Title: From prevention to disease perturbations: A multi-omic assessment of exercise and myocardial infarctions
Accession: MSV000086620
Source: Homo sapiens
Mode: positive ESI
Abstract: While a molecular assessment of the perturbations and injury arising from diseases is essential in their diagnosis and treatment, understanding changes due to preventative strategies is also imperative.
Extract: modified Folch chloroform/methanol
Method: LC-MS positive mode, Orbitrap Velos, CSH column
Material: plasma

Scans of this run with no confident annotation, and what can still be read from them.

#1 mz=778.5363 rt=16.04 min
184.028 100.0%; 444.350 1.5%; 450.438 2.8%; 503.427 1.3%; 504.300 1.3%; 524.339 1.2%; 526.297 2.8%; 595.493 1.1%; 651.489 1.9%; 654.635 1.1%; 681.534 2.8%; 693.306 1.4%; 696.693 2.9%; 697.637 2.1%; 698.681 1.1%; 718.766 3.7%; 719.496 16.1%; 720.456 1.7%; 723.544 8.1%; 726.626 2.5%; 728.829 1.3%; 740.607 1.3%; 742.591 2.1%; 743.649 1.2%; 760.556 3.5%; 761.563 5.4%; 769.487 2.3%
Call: Tentative composition C44H77NO8P+. Class: Glycerophospholipids. (p = 0.76).
Peak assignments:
- 184.028: C8H9O3P+•

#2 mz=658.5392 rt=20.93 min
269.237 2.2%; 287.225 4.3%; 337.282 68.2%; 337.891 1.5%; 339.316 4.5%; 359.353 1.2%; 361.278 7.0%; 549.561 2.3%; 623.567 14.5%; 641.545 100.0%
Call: Tentative composition C41H72NO5+. A better scan would help confirm this. Some main peaks are unassigned, so the spectrum may be mixed.

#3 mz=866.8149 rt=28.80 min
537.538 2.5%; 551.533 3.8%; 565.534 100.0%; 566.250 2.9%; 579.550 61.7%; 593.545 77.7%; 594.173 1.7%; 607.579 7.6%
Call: Composition C54H108NO6+; not identified further.

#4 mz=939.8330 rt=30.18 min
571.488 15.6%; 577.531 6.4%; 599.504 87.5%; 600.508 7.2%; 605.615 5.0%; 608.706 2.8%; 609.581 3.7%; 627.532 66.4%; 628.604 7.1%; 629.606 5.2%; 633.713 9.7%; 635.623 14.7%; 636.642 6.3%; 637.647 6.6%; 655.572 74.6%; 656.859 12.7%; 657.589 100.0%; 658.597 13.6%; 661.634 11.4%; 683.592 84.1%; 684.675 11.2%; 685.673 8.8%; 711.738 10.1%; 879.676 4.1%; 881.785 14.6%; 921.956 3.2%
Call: Tentative composition C61H111O6+.
